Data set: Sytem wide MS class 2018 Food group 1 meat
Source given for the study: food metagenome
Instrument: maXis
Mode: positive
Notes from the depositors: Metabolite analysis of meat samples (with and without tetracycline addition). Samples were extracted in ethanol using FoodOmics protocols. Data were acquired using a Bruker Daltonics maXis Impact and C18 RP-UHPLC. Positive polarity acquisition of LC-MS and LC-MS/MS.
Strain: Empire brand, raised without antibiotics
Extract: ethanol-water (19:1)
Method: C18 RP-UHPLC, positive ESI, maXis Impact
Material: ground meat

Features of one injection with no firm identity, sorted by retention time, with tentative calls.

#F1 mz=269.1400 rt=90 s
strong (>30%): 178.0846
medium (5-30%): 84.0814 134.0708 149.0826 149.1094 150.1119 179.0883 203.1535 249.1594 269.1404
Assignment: Low-mass fragments fit 134.0708 C7H8N3+, 84.0814 C5H10N+. Candidate ion formulas, none certain: C15H17N4O+, score 0.44.

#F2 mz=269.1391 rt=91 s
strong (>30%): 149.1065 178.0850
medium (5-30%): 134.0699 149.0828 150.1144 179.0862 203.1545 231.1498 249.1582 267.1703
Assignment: Low-mass fragments fit 149.1065 C9H13N2+. Candidate ion formulas, none certain: C15H17N4O+, score 0.72. If right, neutral C15H16N4O, [M+H]+.

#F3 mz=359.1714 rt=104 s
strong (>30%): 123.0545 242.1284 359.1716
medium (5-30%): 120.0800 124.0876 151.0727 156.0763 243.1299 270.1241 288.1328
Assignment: Low-mass fragments fit 156.0763 C6H10N3O2+, 120.0800 C8H10N+. Candidate ion formulas, none certain: C18H23N4O4+, score 0.26.

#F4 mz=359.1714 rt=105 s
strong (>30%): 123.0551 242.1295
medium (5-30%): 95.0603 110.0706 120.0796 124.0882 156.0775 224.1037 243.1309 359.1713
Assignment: Low-mass fragments fit 110.0706 C5H8N3+, 95.0603 C5H7N2+. Candidate ion formulas, none certain: C18H23N4O4+, score 0.33.

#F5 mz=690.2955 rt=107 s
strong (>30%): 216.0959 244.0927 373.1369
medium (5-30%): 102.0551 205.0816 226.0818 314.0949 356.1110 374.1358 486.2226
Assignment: C27H44N7O14+; most likely C27H43N7O14 as [M+H]+. No structure assigned. Likely class: Polypeptides. (p = 0.88)

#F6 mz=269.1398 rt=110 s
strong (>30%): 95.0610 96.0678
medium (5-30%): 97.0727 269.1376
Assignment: C15H17N4O+; most likely C15H16N4O as [M+H]+. No structure assigned. (p = 0.75)

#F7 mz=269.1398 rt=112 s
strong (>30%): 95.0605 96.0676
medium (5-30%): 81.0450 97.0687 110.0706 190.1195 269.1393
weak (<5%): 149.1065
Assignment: C15H17N4O+; most likely C15H16N4O as [M+H]+. No structure assigned. (p = 0.75)

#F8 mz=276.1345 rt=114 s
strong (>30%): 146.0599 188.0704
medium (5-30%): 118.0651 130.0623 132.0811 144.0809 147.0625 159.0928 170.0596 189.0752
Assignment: [M+H]+ of C14H17N3O3; probably Alanyl-tryptophan, CC(N)C(=O)NC(Cc1c[nH]c2ccccc12)C(=O)O or a near isomer. Likely class: Carboxylic acids and derivatives. (p = 0.71).
Ranked candidates for C14H17N3O3 [M+H]+: 71% Alanyl-tryptophan, CC(N)C(=O)NC(Cc1c[nH]c2ccccc12)C(=O)O; 29% other

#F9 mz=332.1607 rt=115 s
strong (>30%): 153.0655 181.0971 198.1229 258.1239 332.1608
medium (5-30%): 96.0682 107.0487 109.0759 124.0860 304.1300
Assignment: Mass differences fit C2H4 to 304.1300. Candidate ion formulas, none certain: C17H22N3O4+, score 0.63. If right, neutral C17H21N3O4, [M+H]+. Assuming C17H22N3O4+: assigned ions: 198.1229 C9H16N3O2+, 181.0971 C9H13N2O2+, 153.0655 C7H9N2O2+.

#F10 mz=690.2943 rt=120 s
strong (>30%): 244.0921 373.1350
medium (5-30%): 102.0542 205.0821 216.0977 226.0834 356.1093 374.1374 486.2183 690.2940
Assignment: C27H44N7O14+; most likely C27H43N7O14 as [M+H]+. No structure assigned. Likely class: Polypeptides. (p = 0.88)

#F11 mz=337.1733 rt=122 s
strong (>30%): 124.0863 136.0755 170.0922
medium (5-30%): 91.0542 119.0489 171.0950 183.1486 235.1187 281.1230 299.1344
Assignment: Low-mass fragments fit 124.0863 C6H10N3+, 91.0542 C7H7+.

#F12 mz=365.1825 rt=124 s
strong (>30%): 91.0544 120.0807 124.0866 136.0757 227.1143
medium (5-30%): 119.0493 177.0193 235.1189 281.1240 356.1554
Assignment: Low-mass fragments fit 136.0757 C8H10NO+, 124.0866 C6H10N3+, 120.0807 C8H10N+.

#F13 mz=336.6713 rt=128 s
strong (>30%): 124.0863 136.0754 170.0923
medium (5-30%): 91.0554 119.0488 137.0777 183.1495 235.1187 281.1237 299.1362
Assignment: Low-mass fragments fit 124.0863 C6H10N3+.

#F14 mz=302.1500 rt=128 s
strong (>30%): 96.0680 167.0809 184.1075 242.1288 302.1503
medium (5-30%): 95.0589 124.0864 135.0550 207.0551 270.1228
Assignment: Mass differences fit CH4O to 270.1228, C2H4O2 to 242.1288. Assigned ions: 242.1288 C14H16N3O+, 184.1075 C8H14N3O2+, 167.0809 C8H11N2O2+, 124.0864 C6H10N3+. C16H20N3O3+; most likely C16H19N3O3 as [M+H]+. No structure assigned. Likely class: Carboxylic acids and derivatives. (p = 0.90).
Ranked candidates for C16H19N3O3 [M+H]+: 24% COC(=O)C(Cc1cncn1C)NC(=O)Cc1ccccc1 (in silico); 76% other

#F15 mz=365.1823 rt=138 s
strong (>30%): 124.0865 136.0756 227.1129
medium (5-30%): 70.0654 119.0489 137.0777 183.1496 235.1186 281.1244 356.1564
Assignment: Low-mass fragments fit 124.0865 C6H10N3+, 70.0654 C4H8N+.
